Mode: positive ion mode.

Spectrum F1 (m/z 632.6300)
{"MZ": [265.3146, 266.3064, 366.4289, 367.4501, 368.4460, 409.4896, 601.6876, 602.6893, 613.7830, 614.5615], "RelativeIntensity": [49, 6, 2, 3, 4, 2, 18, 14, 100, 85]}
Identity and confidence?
Ion formula C42H82NO2+; adduct and structure open. A better scan would help confirm this. Much of the strong signal is not assigned to this ion. Retention time: 1468 s.

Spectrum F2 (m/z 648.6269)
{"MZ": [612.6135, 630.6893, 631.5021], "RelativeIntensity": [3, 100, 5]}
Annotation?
Ion formula C42H82NO3+; adduct and structure open. A better scan would help confirm this. Much of the strong signal is not assigned to this ion. Retention time: 1470 s.

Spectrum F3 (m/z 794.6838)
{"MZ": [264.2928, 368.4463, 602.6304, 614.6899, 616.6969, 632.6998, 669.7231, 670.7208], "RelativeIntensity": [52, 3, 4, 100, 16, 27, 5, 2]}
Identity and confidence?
Ion formula C48H92NO7+; adduct and structure open. A better scan would help confirm this. Retention time: 1476 s.

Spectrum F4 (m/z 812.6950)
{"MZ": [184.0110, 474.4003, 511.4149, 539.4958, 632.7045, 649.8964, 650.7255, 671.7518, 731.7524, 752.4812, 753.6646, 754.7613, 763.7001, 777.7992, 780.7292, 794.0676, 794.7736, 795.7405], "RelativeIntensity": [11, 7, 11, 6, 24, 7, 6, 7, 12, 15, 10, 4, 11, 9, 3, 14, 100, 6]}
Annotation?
Best ion formula, uncertain: C48H94NO8+. A better scan would help confirm this. Much of the strong signal is not assigned to this ion. Retention time: 1477 s.

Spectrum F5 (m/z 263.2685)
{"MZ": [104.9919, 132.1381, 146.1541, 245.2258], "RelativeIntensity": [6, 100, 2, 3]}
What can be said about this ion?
Best ion formula, uncertain: C14H35N2O2+. Estimated probability 0.74. Retention time: 1480 s.
Peak assignments: 132.1381 C7H18NO+

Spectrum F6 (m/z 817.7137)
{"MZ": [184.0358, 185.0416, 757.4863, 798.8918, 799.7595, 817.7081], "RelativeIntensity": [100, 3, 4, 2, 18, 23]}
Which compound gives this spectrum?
C47H98N2O6P+; most likely C47H97N2O6P as [M+H]+. No structure assigned. Class: Sphingolipids. A better scan would help confirm this. Estimated probability 0.87. Retention time: 1482 s.
Peak assignments: 184.0358 C4H11NO5P+ | 817.7081 C47H98N2O6P+ (precursor)

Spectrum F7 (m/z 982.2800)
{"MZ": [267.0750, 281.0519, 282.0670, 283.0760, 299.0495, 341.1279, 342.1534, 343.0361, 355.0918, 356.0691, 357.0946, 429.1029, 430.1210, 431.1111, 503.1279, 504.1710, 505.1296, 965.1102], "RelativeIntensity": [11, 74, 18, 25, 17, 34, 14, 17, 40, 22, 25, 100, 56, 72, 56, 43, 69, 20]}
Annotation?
Best ion formula, uncertain: C43H52NO25+. Estimated probability 0.77. Retention time: 1483 s.
Peak assignments: 281.0519 C12H11NO7+• | 283.0760 C20H11O2+ | 342.1534 C16H24NO7+ | 343.0361 C6H15O16+ | 357.0946 C19H17O7+ | 429.1029 C18H21O12+ | 431.1111 C25H19O7+ | 503.1279 C35H19O4+ | 504.1710 C21H30NO13+ | 505.1296 C34H19NO4+•

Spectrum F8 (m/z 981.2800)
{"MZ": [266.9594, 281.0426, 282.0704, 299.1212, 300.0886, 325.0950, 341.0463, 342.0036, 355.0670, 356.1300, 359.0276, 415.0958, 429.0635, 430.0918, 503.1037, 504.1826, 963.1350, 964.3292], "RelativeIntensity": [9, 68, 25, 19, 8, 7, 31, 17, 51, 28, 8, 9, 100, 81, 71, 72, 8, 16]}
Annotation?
Best ion formula, uncertain: C45H51NNaO22+. The selected precursor is its M+1 isotope peak. Estimated probability 0.69. Retention time: 1483 s.

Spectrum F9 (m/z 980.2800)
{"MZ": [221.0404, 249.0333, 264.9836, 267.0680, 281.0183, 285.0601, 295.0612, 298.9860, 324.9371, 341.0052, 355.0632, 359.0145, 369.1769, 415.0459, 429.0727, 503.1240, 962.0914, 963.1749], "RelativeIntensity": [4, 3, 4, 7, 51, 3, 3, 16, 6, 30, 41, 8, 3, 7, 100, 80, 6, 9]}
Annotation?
C45H51NNaO22+; most likely C45H51NO22 as [M+Na]+. No structure assigned. A better scan would help confirm this. Estimated probability 0.75. Retention time: 1485 s.
Peak assignments: 267.0680 C7H16NaO9+ | 298.9860 C5H8NaO13+ | 355.0632 C13H16NaO10+ | 415.0459 C14H16NaO13+

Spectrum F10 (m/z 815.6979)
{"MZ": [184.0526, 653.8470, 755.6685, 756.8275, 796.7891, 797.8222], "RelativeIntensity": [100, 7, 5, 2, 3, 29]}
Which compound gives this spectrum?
Probably SM 42:1;O2, C47H95N2O6P, as [M+H]+. Estimated probability 0.72. Retention time: 1486 s.
Peak assignments: 755.6685 C46H92O5P+ loss of CH4N2O

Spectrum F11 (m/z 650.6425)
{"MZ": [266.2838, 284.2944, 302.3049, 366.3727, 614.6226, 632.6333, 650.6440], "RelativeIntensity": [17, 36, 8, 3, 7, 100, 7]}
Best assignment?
Tentatively the lipid Cer 42:1;O2 (C42H83NO3, [M+H]+). Estimated probability 0.67. Retention time: 1489 s.
Peak assignments: 266.2838 C18H36N+ | 284.2944 C18H38NO+ | 302.3049 C18H40NO2+ | 614.6226 C42H80NO+ loss of 2 H2O | 632.6333 C42H82NO2+ loss of H2O | 650.6440 C42H84NO3+ (precursor)

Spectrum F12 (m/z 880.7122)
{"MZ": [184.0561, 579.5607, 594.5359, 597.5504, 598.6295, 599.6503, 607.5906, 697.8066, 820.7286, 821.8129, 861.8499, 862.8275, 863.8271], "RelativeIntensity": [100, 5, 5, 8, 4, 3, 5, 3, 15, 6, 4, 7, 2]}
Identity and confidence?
Best ion formula, uncertain: C52H99NO7P+. A better scan would help confirm this. Retention time: 1493 s.

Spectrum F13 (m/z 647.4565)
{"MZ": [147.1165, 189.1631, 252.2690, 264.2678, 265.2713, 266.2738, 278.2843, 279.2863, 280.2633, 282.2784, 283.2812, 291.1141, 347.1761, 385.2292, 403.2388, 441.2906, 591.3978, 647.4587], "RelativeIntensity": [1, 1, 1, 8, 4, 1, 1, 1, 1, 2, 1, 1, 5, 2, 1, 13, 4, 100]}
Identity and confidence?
C42H64O3P+; most likely C42H63O3P as [M+H]+. No structure assigned. Estimated probability 0.85. Retention time: 1493 s.
Possible structures for C42H63O3P [M+H]+ (probability): 30% Irgafos 168, CC(C)(C)c1ccc(OP(Oc2ccc(C(C)(C)C)cc2C(C)(C)C)Oc2ccc(C(C)(C)C)cc2C(C)(C)C)c(C(C)(C)C)c1 | 4% tris(3,5-ditert-butylphenyl) phosphite, CC(C)(C)c1cc(OP(Oc2cc(C(C)(C)C)cc(C(C)(C)C)c2)Oc2cc(C(C)(C)C)cc(C(C)(C)C)c2)cc(C(C)(C)C)c1 | 66% something else
Peak assignments: 147.1165 C11H15+ | 189.1631 C14H21+ | 291.1141 C16H20O3P+ | 347.1761 C20H28O3P+ | 403.2388 C24H36O3P+ | 647.4587 C42H64O3P+ (precursor)

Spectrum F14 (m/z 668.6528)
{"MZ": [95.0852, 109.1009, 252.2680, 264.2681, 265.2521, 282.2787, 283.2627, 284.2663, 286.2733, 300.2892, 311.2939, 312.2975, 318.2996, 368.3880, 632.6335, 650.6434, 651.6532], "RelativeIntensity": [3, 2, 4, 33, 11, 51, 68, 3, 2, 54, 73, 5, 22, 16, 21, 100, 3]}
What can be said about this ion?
Probably Cer 42:0;O3, C42H85NO4, as [M+H]+. Estimated probability 0.75. Retention time: 1493 s.
Peak assignments: 252.2680 C17H34N+ | 264.2681 C18H34N+ | 265.2521 C18H33O+ | 282.2787 C18H36NO+ | 283.2627 C18H35O2+ | 300.2892 C18H38NO2+ | 311.2939 C20H39O2+ | 318.2996 C18H40NO3+ | 368.3880 C24H50NO+ | 632.6335 C42H82NO2+ loss of 2 H2O | 650.6434 C42H84NO3+ loss of H2O

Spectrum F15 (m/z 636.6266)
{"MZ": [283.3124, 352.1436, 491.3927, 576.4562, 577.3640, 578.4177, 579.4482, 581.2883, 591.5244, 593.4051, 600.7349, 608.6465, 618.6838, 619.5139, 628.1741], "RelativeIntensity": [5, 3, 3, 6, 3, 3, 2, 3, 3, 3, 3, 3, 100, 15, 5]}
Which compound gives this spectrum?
Best ion formula, uncertain: C41H82NO3+. Much of the strong signal is not assigned to this ion. Retention time: 1500 s.

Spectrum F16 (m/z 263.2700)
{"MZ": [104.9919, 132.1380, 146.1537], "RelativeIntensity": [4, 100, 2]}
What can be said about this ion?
Best ion formula, uncertain: C14H35N2O2+. Estimated probability 0.74. Retention time: 1501 s.
Peak assignments: 132.1380 C7H18NO+

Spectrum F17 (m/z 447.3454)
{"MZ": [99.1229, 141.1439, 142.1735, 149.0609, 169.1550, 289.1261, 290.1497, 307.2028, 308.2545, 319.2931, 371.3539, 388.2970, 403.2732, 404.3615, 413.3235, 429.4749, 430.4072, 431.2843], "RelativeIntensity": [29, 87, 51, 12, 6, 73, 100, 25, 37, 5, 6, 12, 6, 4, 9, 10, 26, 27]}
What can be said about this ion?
Best ion formula, uncertain: C28H47O4+. Much of the strong signal is not assigned to this ion. Retention time: 1504 s.

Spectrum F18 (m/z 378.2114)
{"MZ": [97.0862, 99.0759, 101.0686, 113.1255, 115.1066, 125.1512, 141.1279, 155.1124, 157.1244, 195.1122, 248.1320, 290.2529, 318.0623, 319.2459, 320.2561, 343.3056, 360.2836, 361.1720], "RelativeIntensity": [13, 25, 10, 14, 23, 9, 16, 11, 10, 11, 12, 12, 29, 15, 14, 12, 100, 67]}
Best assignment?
Best ion formula, uncertain: C17H32NO8+. A better scan would help confirm this. Retention time: 1506 s.

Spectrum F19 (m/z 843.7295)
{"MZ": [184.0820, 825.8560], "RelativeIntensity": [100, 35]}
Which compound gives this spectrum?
Best ion formula, uncertain: C49H100N2O6P+. Retention time: 1508 s.

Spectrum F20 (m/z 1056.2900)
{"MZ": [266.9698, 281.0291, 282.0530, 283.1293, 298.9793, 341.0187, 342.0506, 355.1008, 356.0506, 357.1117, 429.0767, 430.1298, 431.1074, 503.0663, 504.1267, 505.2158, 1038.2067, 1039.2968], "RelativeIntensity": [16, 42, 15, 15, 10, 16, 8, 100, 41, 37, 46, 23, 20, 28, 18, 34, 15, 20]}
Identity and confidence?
Reads as siloxane background ion. A better scan would help confirm this. Estimated probability 0.93. Retention time: 1511 s.

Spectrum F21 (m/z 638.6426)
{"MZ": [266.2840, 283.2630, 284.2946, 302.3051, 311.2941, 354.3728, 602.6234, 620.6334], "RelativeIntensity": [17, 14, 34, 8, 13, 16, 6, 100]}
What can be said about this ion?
Probably Cer 41:0;O2, C41H83NO3, as [M+H]+. Estimated probability 0.81. Retention time: 1513 s.
Peak assignments: 266.2840 C18H36N+ | 283.2630 C18H35O2+ | 284.2946 C18H38NO+ | 302.3051 C18H40NO2+ | 311.2941 C20H39O2+ | 354.3728 C23H48NO+ | 602.6234 C41H80NO+ loss of 2 H2O | 620.6334 C41H82NO2+ loss of H2O

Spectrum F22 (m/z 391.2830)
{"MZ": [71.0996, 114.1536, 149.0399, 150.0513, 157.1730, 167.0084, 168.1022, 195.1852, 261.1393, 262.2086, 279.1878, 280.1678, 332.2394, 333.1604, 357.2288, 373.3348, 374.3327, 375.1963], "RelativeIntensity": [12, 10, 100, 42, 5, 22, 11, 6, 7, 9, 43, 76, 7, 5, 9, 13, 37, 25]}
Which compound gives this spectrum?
Best ion formula, uncertain: C24H39O4+. A better scan would help confirm this. Retention time: 1520 s.

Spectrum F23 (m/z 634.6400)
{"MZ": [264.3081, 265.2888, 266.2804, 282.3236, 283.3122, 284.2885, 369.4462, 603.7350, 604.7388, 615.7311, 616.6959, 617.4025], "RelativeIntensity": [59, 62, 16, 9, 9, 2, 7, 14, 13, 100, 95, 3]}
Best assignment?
Best ion formula, uncertain: C42H82NO2+. The selected precursor is its M+2 isotope peak. Retention time: 1522 s.

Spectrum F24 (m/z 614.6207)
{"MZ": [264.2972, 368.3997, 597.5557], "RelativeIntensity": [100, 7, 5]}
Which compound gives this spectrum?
Best ion formula, uncertain: C42H80NO+. Another ion of the same compound would help confirm this. Much of the strong signal is not assigned to this ion. Retention time: 1525 s.

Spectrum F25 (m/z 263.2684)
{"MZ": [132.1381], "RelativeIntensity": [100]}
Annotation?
Best ion formula, uncertain: C14H35N2O2+. Estimated probability 0.74. Retention time: 1525 s.
Peak assignments: 132.1381 C7H18NO+

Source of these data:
Species: Homo sapiens
Acquired on: LTQ Velos ETD
Sample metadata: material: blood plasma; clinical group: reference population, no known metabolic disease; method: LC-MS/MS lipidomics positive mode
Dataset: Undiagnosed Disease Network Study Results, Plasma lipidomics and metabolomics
